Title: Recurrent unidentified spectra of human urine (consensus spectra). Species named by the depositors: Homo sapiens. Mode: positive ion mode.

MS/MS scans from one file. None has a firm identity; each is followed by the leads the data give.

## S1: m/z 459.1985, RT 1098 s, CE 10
133.0855 3 C6H13O3+
166.0862 25 C9H12NO2+
177.1118 2 C8H17O4+
300.1729 3 C19H24O3+•
311.0591 3
334.1148 13 C13H20NO9+
347.0353 2
363.1439 5 C19H23O7+ loss of CH8N2O3
381.1546 6 C19H25O8+ loss of CH6N2O2
413.0790 3
423.1220 2
441.1322 3
447.4948 2
459.1974 100 C20H31N2O10+ precursor
-> Best ion formula, uncertain: C20H31N2O10+. This scan alone may not settle the call.

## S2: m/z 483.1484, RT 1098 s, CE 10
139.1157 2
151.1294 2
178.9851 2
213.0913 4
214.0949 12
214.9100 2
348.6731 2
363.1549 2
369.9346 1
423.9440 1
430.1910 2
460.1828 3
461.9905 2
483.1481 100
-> Composition C20H28NaO12+; not identified further. This scan alone may not settle the call.

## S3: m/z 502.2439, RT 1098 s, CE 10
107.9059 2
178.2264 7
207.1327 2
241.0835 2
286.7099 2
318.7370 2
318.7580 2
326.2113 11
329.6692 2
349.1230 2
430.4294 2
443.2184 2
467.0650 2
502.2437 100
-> Composition C27H36NO8+; not identified further. This scan alone may not settle the call.

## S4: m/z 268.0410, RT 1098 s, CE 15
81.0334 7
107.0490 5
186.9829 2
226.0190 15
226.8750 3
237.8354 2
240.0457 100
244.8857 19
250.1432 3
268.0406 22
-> Mass differences fit CO to 240.0457. By mass alone: 81.0334 C5H5O+.

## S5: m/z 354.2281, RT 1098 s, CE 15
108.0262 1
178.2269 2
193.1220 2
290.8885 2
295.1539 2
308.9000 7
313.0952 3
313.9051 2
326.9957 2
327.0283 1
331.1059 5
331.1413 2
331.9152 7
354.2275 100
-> Best ion formula, uncertain: C19H32NO5+. This scan alone may not settle the call.

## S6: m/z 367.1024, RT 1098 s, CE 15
191.0704 100 C11H11O3+
191.1059 3
307.0650 2
325.9874 4
339.0177 9
349.0513 3
349.0888 3
357.0276 9
367.1009 15 C17H19O9+ precursor
-> Ion C17H19O9+, likely [M+H]+ of C17H18O9; structure open. This scan alone may not settle the call.

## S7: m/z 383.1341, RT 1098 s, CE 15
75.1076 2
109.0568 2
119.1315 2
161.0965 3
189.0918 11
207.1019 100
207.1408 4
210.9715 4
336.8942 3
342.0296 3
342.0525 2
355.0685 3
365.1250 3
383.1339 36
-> Mass differences fit C6H8O6 to 207.1019. Tentative formulas, best first: C18H23O9+, score 0.75. Top candidate: [M+H]+ of C18H22O9. If C18H23O9+: main product ions: 207.1019 C12H15O3+, 189.0918 C12H13O2+.

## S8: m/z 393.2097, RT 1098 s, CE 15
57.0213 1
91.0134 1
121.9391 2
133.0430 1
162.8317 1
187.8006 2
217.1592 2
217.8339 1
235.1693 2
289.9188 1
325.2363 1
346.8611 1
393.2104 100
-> Best ion formula, uncertain: C16H34NaO9+. Another ion of the same compound would help confirm this.

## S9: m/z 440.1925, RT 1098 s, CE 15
247.0980 3
264.1599 100 C15H22NO3+
366.0965 2
404.0884 8
440.1927 24 C21H30NO9+ precursor
-> Ion C21H30NO9+, likely [M+H]+ of C21H29NO9; structure open. Class: Organooxygen compounds. This scan alone may not settle the call.

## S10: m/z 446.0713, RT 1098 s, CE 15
213.0526 100 C11H10NaO3+
231.0636 2
293.0096 25
336.0521 9 C13H15NNaO6S+
366.1145 5 C19H21NNaO3S+ loss of SO3
386.1216 7
403.1266 2
404.0874 3
404.1308 18
405.0522 4
405.0897 25
405.1599 4
423.1706 9
446.0721 4 C19H21NNaO6S2+ precursor
-> Ion C19H21NNaO6S2+, likely [M+Na]+ of C19H21NO6S2; structure open.
Structure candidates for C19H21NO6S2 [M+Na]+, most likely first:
  5-hydroxy-6-methoxy duloxetine sulfate*, CNCCC(Oc1cccc2c(OS(=O)(=O)O)c(OC)ccc12)c1cccs1, p=0.46
  not listed, p=0.54

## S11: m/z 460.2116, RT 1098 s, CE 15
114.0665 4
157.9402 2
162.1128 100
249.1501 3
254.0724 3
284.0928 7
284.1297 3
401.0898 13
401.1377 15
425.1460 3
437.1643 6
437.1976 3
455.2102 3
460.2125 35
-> Mass differences fit C3H9N to 401.1377. By mass alone: 162.1128 C7H16NO3+.

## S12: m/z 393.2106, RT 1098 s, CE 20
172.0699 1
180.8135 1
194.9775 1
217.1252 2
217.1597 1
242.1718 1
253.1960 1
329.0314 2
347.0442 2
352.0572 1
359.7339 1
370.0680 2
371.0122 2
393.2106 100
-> Best ion formula, uncertain: C16H34NaO9+. Another ion of the same compound would help confirm this.

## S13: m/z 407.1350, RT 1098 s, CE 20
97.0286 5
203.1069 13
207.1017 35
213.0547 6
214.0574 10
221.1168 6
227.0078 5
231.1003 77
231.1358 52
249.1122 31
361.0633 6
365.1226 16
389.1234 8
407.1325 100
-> Composition C20H23O9+; not identified further. This scan alone may not settle the call.

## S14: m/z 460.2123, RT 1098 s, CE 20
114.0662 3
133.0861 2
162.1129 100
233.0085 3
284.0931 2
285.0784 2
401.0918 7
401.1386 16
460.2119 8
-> Mass differences fit C3H9N to 401.1386. By mass alone: 162.1129 C7H16NO3+.

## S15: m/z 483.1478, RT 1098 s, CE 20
61.0396 11
91.9235 4
119.0102 8 C5H4NaO2+
155.1348 5
172.0982 4
247.0967 40 C14H15O4+
307.1160 8 C14H20NaO6+
307.1526 6 C15H24NaO5+
345.2747 4
362.0761 6
403.1365 11 C19H24NaO8+ loss of CH4O4
441.0764 5
465.1368 27 C20H26NaO11+ loss of H2O
483.1474 100 C20H28NaO12+ precursor
-> Composition C20H28NaO12+; not identified further. This scan alone may not settle the call.
